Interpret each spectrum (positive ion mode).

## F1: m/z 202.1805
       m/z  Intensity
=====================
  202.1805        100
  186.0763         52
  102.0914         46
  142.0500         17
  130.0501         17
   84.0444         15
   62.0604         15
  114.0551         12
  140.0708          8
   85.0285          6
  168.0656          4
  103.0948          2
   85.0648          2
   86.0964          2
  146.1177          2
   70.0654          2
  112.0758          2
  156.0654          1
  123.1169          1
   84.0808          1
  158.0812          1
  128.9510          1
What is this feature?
Ion formula C11H24NO2+; adduct and structure open. RT = 0.3 min

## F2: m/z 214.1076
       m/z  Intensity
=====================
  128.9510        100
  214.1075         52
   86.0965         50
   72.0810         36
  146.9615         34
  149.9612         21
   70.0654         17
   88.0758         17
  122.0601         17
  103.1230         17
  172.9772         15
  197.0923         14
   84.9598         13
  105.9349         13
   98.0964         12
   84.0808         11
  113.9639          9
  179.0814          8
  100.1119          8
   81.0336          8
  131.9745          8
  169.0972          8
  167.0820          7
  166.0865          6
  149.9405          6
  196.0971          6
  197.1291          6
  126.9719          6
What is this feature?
Best ion formula, uncertain: C10H16NO4+. A better scan would help confirm this. RT = 0.3 min

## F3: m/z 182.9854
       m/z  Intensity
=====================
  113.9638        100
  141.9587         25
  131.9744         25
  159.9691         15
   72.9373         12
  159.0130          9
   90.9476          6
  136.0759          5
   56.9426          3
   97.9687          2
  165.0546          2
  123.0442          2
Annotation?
Reads as inorganic or metal-containing ion. Estimated probability 0.80. RT = 0.3 min

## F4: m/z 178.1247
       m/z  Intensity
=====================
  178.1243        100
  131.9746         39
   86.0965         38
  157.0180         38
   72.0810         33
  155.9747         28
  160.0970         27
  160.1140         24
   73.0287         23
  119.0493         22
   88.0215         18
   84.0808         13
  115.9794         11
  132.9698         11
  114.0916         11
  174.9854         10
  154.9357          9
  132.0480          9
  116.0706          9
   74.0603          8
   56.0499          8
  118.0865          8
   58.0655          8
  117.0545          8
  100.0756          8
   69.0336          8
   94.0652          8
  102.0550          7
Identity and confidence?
Precursor loses H2O to 160.1140. Small ions: 86.0965 C5H12N+, 74.0603 C3H8NO+, 72.0810 C4H10N+, 69.0336 C4H5O+, 58.0655 C3H8N+, 56.0499 C3H6N+. Commonly read as 86.0965 (leucine or isoleucine immonium), though other structures fit. Formula: undetermined. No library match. RT = 0.3 min

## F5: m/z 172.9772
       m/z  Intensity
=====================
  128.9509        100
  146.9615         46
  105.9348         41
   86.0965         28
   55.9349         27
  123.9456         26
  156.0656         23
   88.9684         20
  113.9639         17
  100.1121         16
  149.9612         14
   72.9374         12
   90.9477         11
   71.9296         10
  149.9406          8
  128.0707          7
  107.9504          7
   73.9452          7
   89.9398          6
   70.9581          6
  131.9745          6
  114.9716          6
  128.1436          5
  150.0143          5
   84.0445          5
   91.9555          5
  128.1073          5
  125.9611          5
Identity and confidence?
Reads as inorganic or metal-containing ion. Estimated probability 0.80. RT = 0.4 min

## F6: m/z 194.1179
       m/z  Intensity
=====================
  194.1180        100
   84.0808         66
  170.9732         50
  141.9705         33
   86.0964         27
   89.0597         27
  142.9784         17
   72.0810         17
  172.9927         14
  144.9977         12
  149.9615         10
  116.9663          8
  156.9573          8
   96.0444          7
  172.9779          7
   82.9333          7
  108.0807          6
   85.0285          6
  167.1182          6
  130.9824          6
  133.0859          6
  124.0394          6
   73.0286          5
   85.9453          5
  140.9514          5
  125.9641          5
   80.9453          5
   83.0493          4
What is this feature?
Ion formula C11H16NO2+; adduct and structure open. A better scan would help confirm this. RT = 0.3 min

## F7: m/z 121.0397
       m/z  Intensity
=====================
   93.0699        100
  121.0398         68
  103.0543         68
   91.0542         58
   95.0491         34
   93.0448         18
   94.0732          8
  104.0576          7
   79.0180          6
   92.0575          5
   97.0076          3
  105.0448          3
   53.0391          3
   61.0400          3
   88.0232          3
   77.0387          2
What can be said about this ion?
Ion formula C6H5N2O+; adduct and structure open. A better scan would help confirm this. RT = 0.3 min

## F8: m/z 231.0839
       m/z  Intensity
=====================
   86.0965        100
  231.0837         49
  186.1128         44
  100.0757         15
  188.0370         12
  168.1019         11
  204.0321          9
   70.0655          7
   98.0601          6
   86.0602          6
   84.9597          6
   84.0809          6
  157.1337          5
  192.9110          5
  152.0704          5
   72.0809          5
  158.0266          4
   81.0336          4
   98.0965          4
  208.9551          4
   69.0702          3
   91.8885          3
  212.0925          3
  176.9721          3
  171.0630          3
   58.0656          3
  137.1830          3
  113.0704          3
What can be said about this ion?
Small ions: 100.0757 C5H10NO+, 98.0601 C5H8NO+, 86.0602 C4H8NO+, 84.0809 C5H10N+, 70.0655 C4H8N+. Formula: undetermined. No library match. RT = 0.3 min

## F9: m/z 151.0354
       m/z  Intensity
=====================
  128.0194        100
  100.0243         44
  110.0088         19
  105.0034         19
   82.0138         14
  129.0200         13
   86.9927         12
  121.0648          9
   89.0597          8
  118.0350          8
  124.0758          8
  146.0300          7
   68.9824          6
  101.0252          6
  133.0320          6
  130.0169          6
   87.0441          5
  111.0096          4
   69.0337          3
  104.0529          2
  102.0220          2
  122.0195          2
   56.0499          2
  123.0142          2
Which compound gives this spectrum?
Likely magnesium adduct ion: MgC5H7N2O2+. Estimated probability 0.79. RT = 0.4 min

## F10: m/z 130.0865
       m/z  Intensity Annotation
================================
   84.0808        100  C5H10N+
  130.0864         52 precursor
  114.0914         46
   84.0444         44  C4H6NO+
   72.0810         16  C4H10N+
  113.9638         15
   97.0076         15
   86.0964          9  C5H12N+
   87.0040          9
   72.9373          9
   60.0560          7
   85.0841          6
   88.9525          6
   90.9032          4
   78.9972          4
  120.0237          4
   72.0446          3
   70.0654          3
  122.0194          3
   90.9477          3
   71.0606          3
   74.0238          2
  102.0219          2
Best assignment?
Ion C6H12NO2+, likely [M+H]+ of C6H11NO2; structure open. Estimated probability 0.82. RT = 0.3 min

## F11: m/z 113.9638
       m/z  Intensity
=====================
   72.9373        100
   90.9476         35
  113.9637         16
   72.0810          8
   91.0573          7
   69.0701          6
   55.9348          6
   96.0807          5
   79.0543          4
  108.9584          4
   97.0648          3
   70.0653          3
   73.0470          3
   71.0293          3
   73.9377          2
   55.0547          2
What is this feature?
Likely iron adduct ion: FeC2H4NO+. Estimated probability 0.97. RT = 0.4 min

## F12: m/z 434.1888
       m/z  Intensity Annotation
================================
  434.1887        100 precursor
  169.0972         59 C8H13N2O2+
  201.0697         40
   72.0810         22  C4H10N+
  127.0867         21 C6H11N2O+
  323.1564         15 C12H27N4O2S2+
  416.1786         10 C17H30N5O3S2+
   70.0653         10   C4H8N+
  112.1122          9  C7H14N+
  159.0586          8 C6H11N2OS+
  240.1705          8 C12H22N3O2+
  272.1428          8 C12H22N3O2S+
  235.0570          7
  306.1299          7 C12H24N3O2S2+
  304.1146          7 C12H22N3O2S2+
  112.0394          7 C5H6NO2+
  129.1388          6 C7H17N2+
  151.0867          6 C8H11N2O+
  374.1682          5 C15H28N5O2S2+
  257.1970          4 C12H25N4O2+
  183.1134          4 C9H15N2O2+
   84.0808          4  C5H10N+
  375.1517          4 C15H27N4O3S2+
  170.1003          4
  324.1591          4
   58.0654          3   C3H8N+
   90.9765          3
  198.1610          3 C10H20N3O+
What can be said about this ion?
Ion C17H32N5O4S2+, likely [M+H]+ of C17H31N5O4S2; structure open. Class: Carboxylic acids and derivatives. Estimated probability 0.86. RT = 0.4 min

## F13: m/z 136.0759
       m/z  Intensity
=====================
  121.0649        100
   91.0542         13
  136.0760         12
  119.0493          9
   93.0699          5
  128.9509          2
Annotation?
Ion formula C8H10NO+; adduct and structure open. RT = 0.3 min

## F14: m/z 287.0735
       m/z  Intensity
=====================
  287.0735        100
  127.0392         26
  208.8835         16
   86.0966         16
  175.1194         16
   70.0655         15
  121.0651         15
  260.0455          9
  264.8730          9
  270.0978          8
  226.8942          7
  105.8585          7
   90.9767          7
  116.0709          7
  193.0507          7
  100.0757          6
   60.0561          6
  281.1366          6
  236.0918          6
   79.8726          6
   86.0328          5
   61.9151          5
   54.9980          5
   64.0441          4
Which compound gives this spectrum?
Small ions: 127.0392 C6H7O3+, 121.0651 C8H9O+, 116.0709 C5H10NO2+, 100.0757 C5H10NO+, 86.0966 C5H12N+, 70.0655 C4H8N+. Commonly read as 86.0966 (leucine or isoleucine immonium), 70.0655 (proline immonium), though other structures fit. Formula: undetermined. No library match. RT = 0.3 min

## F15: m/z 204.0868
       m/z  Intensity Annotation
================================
  186.0763        100 C8H12NO4+
   84.0444         35  C4H6NO+
  142.0500         33 C6H8NO3+
  130.0501         32 C5H8NO3+
  114.0550         25 C5H8NO2+
   85.0284         18  C4H5O2+
  140.0708         15 C7H10NO2+
  204.0868         12 precursor
  187.0797          9
  168.0655          7 C8H10NO3+
   70.0654          5   C4H8N+
  102.0914          4
   72.0810          3
  128.9509          3
  158.0812          3
  112.0756          3
   60.0812          3
  103.0947          3
  138.0552          2
  109.0649          2
  143.0533          2
  145.0497          2
  126.0550          2
What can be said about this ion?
Ion C8H14NO5+, likely [M+H]+ of C8H13NO5; structure open. Class: Carboxylic acids and derivatives. Estimated probability 0.84. RT = 0.3 min

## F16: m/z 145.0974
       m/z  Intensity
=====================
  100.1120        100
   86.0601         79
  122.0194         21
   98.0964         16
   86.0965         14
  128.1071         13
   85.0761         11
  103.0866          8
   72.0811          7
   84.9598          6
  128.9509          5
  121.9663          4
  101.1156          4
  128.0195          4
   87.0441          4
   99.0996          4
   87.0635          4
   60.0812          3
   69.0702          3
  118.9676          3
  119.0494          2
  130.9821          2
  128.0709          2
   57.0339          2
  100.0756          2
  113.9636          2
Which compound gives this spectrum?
Ion C6H13N2O2+, likely [M+H]+ of C6H12N2O2; structure open. Some main peaks are unassigned, so the spectrum may be mixed. RT = 0.4 min

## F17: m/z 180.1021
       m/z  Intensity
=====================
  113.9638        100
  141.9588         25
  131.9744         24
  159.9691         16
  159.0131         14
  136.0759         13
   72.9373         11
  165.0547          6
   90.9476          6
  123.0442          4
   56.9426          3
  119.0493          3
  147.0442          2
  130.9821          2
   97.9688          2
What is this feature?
Reads as inorganic or metal-containing ion. Estimated probability 0.80. RT = 0.3 min

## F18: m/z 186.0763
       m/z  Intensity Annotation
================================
  186.0763        100 precursor
   84.0444         31  C4H6NO+
  142.0499         30 C6H8NO3+
  130.0501         27 C5H8NO3+
  116.0707         23 C5H10NO2+
  128.9509         21
  114.0551         20 C5H8NO2+
  140.0708         14 C7H10NO2+
  119.9753         12
  113.0346         12
  116.9518         11
  146.9616         10
  140.1073          9
  113.9639          9
   72.0811          9  C4H10N+
   84.9597          8
   84.0808          8  C5H10N+
  128.1072          8
  117.9596          8
   86.0965          7  C5H12N+
   70.0653          7   C4H8N+
  163.9401          7
  126.0550          7 C6H8NO2+
  114.0663          7
  115.0503          7
  128.0707          7 C6H10NO2+
  132.9569          5
   55.9348          5
Identity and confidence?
Best ion formula, uncertain: C8H12NO4+. Estimated probability 0.73. RT = 0.3 min

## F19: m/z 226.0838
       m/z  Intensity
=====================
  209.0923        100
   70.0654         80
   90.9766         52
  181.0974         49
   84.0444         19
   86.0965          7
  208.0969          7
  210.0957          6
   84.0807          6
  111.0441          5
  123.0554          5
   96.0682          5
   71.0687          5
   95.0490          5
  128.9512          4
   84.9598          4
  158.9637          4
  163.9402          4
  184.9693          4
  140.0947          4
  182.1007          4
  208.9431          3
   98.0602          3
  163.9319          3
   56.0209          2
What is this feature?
Best ion formula, uncertain: C12H13NNaO2+. Another ion of the same compound would help confirm this. Some main peaks are unassigned, so the spectrum may be mixed. RT = 0.4 min

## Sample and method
Source: Homo sapiens
Acquired on: Q Exactive
Material: stool
Clinical group: schizophrenia
Method: positive mode, Q Exactive
Project: Schizophrenia and aging study
Tags: Metabolomics, Stool, LC/MS
Accession: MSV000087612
